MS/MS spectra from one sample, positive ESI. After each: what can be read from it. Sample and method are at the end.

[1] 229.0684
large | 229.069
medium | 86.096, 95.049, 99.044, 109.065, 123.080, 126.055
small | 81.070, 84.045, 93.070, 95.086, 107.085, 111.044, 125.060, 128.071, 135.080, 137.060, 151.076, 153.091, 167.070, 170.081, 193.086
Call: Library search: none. Formula: undetermined. Low-mass fragments fit 126.055 C6H8NO2+, 99.044 C5H7O2+, 84.045 C4H6NO+. Observed at 1.7 min.

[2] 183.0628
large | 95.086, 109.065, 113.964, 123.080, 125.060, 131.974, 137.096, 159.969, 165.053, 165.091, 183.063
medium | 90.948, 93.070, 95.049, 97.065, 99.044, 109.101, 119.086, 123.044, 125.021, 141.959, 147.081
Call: Best ion formula, uncertain: C7H12NaO4+. A better scan would help confirm this. Some main peaks are unassigned, so the spectrum may be mixed. Observed at 1.6 min.

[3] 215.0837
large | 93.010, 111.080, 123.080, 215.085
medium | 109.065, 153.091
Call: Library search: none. Formula candidates: C11H16ClO2+ 0.18. Low-mass fragments fit 153.091 C9H13O2+, 111.080 C7H11O+, 109.065 C7H9O+. Observed at 1.6 min.

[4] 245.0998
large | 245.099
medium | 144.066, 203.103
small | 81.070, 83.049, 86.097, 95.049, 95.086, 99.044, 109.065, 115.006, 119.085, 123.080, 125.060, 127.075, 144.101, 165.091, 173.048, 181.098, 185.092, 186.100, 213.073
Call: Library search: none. Formula: undetermined. Precursor loses CH4O to 213.073. Low-mass fragments fit 127.075 C7H11O2+, 119.085 C9H11+, 109.065 C7H9O+, 95.086 C7H11+, 95.049 C6H7O+, 86.097 C5H12N+, 83.049 C5H7O+, 81.070 C6H9+. Observed at 1.5 min.

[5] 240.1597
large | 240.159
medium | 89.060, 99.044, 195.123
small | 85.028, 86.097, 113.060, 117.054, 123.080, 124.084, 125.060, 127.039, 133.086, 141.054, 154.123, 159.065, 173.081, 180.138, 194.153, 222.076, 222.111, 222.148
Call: Best ion formula, uncertain: C13H22NO3+. A better scan would help confirm this. Confidence 0.89. Observed at 1.5 min.
Fragment ions: 240.159 precursor; 222.148 C13H20NO2+; 194.153 C12H20NO+; 180.138 C11H18NO+; 154.123 C9H16NO+; 141.054 C7H9O3+; 127.039 C6H7O3+; 125.060 C7H9O2+; 117.054 C5H9O3+; 113.060 C6H9O2+; 99.044 C5H7O2+; 86.097 C5H12N+; 85.028 C4H5O2+

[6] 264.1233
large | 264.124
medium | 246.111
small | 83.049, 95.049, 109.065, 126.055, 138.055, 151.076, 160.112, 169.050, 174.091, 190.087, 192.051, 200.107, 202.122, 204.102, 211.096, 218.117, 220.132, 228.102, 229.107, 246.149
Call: Ion formula C14H18NO4+; adduct and structure open. Confidence 1.00. Observed at 1.7 min.
Fragment ions: 264.124 precursor; 228.102 C14H14NO2+; 218.117 C13H16NO2+; 211.096 C11H15O4+; 204.102 C12H14NO2+; 202.122 C13H16NO+; 200.107 C13H14NO+; 190.087 C11H12NO2+; 174.091 C11H12NO+; 169.050 C8H9O4+; 160.112 C11H14N+; 151.076 C9H11O2+; 138.055 C7H8NO2+; 126.055 C6H8NO2+; 109.065 C7H9O+; 95.049 C6H7O+; 83.049 C5H7O+

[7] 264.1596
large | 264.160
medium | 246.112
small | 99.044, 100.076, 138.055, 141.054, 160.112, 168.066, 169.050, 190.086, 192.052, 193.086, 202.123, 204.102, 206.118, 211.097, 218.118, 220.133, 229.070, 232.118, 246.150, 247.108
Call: Ion C15H22NO3+, likely [M+H]+ of C15H21NO3; structure open. Confidence 0.80. Observed at 1.7 min.
Fragment ions: 264.160 precursor; 246.150 C15H20NO2+; 220.133 C13H18NO2+; 218.118 C13H16NO2+; 206.118 C12H16NO2+; 204.102 C12H14NO2+; 202.123 C13H16NO+; 193.086 C11H13O3+; 190.086 C11H12NO2+; 168.066 C8H10NO3+; 160.112 C11H14N+; 141.054 C7H9O3+; 138.055 C7H8NO2+; 100.076 C5H10NO+; 99.044 C5H7O2+

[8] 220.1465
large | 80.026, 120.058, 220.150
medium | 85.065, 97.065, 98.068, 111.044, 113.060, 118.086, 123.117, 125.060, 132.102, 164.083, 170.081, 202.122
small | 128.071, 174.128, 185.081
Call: Ion C11H23ClNO+, likely [M+H]+ of C11H22ClNO; structure open. A better scan would help confirm this. Confidence 0.74. Observed at 1.7 min.
Fragment ions: 164.083 C7H15ClNO+; 123.117 C9H15+; 120.058 C5H11ClN+; 97.065 C6H9O+; 85.065 C5H9O+; 80.026 C2H7ClN+
Structure candidates for C11H22ClNO [M+H]+, most likely first: CC1(C)CC(O)CC(C)(C)N1CCCl (in silico) 0.13; not listed 0.87

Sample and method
Source given for the study: environmental samples
Acquired on: Q Exactive
Preparation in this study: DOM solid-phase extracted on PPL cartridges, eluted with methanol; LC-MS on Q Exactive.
Setting: water depth 18 m
Material: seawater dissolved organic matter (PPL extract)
Extract: PPL solid-phase extraction, methanol
Study: DOM - Patagonia Fjord
